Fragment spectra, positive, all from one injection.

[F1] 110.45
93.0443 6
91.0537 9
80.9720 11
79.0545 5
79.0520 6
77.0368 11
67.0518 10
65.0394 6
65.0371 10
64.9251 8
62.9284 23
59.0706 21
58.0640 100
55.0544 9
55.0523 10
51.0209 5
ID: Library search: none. No confident formula. Eluted at 13.7 min.

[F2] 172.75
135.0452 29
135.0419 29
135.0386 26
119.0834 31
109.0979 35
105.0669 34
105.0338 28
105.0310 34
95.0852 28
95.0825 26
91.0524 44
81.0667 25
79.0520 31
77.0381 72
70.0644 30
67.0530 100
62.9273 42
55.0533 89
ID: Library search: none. No confident formula. Eluted at 13.7 min.

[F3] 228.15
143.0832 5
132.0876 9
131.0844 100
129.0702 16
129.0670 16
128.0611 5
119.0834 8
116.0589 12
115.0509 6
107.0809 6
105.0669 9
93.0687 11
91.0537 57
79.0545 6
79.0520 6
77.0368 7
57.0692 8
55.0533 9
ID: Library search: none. No confident formula. By mass alone: 129.0702 C10H9+, 79.0545 C6H7+. Eluted at 13.7 min.

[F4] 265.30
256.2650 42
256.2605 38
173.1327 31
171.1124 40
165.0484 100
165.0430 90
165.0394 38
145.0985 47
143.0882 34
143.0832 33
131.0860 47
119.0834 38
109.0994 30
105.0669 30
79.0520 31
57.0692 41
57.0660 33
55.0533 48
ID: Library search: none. No confident formula. Eluted at 13.7 min.

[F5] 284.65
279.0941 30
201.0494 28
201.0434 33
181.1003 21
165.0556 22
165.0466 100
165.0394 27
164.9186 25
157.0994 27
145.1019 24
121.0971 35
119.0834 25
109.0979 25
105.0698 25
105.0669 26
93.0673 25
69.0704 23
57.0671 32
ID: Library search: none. No confident formula. By mass alone: 69.0704 C5H9+. Eluted at 13.7 min.

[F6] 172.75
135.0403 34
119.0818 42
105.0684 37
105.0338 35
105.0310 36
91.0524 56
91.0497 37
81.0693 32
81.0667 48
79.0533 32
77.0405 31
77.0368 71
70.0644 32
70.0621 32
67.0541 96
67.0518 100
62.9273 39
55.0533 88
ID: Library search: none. No confident formula. Eluted at 13.7 min.

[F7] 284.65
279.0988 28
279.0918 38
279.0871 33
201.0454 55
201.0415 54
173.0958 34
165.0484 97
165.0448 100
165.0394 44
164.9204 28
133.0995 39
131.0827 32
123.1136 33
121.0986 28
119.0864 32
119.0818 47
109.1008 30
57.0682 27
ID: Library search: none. No confident formula. Eluted at 13.7 min.

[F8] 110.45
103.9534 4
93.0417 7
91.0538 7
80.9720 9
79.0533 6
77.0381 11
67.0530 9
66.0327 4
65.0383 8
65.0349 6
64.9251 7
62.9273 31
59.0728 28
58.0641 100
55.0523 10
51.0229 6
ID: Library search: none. No confident formula. Eluted at 13.7 min.

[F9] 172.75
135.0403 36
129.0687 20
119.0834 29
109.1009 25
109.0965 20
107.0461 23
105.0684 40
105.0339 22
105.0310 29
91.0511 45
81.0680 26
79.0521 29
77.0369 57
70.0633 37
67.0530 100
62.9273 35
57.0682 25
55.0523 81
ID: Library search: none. No confident formula. Eluted at 13.7 min.

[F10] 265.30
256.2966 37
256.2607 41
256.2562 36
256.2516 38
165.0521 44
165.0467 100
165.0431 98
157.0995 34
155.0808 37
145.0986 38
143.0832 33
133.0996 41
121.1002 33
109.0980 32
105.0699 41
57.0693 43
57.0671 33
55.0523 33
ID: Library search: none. No confident formula. Eluted at 13.7 min.

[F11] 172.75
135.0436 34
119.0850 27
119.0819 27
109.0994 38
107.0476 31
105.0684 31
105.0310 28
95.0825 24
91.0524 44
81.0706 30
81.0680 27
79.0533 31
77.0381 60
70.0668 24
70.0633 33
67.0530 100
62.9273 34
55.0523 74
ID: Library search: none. No confident formula. Eluted at 13.7 min.

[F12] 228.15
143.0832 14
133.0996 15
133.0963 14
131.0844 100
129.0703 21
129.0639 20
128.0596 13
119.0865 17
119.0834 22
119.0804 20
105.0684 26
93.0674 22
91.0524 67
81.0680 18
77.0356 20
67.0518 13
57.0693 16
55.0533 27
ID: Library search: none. No confident formula. By mass alone: 129.0703 C10H9+. Eluted at 13.7 min.

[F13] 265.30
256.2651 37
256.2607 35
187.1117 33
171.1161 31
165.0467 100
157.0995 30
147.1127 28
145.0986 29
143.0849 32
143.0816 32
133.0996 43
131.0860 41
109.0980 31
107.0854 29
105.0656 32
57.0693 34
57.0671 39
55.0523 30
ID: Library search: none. No confident formula. Eluted at 13.7 min.

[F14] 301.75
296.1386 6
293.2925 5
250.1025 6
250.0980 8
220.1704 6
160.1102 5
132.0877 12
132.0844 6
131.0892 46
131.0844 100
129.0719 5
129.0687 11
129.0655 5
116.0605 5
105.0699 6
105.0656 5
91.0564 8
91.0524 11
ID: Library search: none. No confident formula. Eluted at 13.7 min.

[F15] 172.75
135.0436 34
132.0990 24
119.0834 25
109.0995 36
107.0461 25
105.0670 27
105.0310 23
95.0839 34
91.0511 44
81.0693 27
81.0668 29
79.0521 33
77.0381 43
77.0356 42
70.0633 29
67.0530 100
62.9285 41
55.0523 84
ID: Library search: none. No confident formula. Eluted at 13.7 min.

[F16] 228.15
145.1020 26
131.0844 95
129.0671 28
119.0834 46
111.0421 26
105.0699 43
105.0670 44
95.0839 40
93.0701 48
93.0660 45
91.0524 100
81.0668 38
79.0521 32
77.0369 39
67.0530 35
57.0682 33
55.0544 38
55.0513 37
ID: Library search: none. No confident formula. By mass alone: 105.0699 C8H9+, 93.0701 C7H9+, 55.0544 C4H7+. Eluted at 13.7 min.

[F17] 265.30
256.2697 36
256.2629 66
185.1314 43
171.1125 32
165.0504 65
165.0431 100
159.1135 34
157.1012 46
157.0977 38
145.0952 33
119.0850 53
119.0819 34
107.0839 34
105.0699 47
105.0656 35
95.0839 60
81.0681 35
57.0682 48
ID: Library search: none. No confident formula. Eluted at 13.7 min.

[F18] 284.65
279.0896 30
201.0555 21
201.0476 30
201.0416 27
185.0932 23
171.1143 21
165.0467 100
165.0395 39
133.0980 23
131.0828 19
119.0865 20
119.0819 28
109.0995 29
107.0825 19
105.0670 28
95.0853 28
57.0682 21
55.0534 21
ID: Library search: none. No confident formula. Eluted at 13.7 min.

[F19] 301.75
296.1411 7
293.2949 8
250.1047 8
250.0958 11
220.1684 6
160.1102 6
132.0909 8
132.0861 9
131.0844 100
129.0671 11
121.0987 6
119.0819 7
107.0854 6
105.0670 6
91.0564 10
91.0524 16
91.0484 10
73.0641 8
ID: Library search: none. No confident formula. Eluted at 13.7 min.

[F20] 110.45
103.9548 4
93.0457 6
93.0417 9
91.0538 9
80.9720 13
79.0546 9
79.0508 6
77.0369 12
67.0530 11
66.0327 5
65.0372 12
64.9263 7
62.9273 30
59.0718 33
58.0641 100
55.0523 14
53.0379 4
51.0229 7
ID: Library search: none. No confident formula. Eluted at 13.7 min.

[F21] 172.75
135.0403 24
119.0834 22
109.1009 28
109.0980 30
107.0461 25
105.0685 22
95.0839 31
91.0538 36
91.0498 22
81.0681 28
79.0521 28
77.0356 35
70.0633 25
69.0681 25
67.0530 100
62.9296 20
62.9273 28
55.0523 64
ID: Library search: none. No confident formula. Eluted at 13.7 min.

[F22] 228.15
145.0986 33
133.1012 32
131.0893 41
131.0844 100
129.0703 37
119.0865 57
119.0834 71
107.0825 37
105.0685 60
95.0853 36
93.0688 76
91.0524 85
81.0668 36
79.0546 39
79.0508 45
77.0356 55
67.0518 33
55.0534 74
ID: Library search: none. No confident formula. By mass alone: 133.1012 C10H13+, 129.0703 C10H9+, 95.0853 C7H11+, 79.0546 C6H7+. Eluted at 13.7 min.

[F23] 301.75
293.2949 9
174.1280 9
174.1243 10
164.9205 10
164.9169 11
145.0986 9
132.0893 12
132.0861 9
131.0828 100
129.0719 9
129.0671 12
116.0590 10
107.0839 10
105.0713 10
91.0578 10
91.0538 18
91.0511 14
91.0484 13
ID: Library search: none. No confident formula. Eluted at 13.7 min.

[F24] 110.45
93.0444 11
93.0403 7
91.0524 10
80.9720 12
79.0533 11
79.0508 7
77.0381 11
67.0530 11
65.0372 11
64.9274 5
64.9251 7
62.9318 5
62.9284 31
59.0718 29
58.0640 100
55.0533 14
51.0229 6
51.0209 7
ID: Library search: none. No confident formula. Eluted at 13.7 min.

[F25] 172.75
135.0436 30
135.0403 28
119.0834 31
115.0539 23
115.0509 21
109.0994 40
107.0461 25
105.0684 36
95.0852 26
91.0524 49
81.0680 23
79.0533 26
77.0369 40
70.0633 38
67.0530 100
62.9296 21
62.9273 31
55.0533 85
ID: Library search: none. No confident formula. Eluted at 13.7 min.

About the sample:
Study organism: Water
Study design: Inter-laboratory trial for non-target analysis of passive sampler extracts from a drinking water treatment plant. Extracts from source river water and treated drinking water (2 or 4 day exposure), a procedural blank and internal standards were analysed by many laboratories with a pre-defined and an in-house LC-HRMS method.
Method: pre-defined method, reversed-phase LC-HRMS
Material: river water passive sampler extract
Keywords: Network
Repository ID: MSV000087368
